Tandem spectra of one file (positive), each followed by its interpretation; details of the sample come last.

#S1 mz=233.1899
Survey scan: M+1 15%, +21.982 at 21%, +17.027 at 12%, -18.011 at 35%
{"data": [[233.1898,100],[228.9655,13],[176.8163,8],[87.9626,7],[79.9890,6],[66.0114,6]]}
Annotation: Ion formula probably C16H25O+. Retention time: 2.9 min. Energy setting: 23.

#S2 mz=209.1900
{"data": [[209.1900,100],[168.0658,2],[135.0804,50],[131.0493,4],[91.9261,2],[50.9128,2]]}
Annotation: Ion formula probably C14H25O+. This scan alone may not settle the call. The spectrum may be mixed. Retention time: 2.9 min. Energy setting: 23.

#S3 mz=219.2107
{"data": [[219.2107,100,"precursor"],[149.1327,10,"C11H17+ loss of C5H10"],[87.0967,5],[84.0940,5],[54.0650,5]]}
Annotation: Ion formula probably C16H27+. The spectrum may be mixed. Retention time: 2.9 min. Energy setting: 23.

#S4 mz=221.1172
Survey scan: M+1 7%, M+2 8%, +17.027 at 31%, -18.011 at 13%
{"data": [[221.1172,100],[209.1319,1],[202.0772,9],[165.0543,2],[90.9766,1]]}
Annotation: Ion formula probably C13H17O3+. This scan alone may not settle the call. Retention time: 2.9 min. Energy setting: 23.

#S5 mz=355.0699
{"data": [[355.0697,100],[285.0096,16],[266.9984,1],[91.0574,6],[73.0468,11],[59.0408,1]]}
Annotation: Likely siloxane background ion. Retention time: 2.9 min. Energy setting: 23.

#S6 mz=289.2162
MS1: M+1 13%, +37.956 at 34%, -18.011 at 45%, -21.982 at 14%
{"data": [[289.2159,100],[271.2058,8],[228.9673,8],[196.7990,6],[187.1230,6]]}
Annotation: Ion formula probably C19H29O2+. Retention time: 2.9 min. Energy setting: 23.

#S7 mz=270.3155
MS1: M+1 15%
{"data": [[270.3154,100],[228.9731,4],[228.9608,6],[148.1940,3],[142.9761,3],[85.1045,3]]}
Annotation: Ion formula probably C18H40N+. Retention time: 2.9 min. Energy setting: 23.

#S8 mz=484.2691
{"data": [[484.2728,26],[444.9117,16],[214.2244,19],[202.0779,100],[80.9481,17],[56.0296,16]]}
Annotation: Ranked ion formulas (unconfirmed): C28H38NO6+ 0.09. The spectrum may be mixed. Retention time: 2.9 min. Energy setting: 23.

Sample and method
Organism: Homo sapiens
Acquired on: Thermo Orbitrap Exploris 240
Preparation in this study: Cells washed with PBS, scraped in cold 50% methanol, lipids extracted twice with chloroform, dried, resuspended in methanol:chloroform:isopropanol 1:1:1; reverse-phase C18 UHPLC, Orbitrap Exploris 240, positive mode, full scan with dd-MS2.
Sample: time: 48 hours post infection; treatment: HCMV infection (TB40/E-GFP); material: cultured fibroblast cells; strain: HFF-hTERT fibroblasts; sample source: Primary human fibroblast cells (HFF)
Data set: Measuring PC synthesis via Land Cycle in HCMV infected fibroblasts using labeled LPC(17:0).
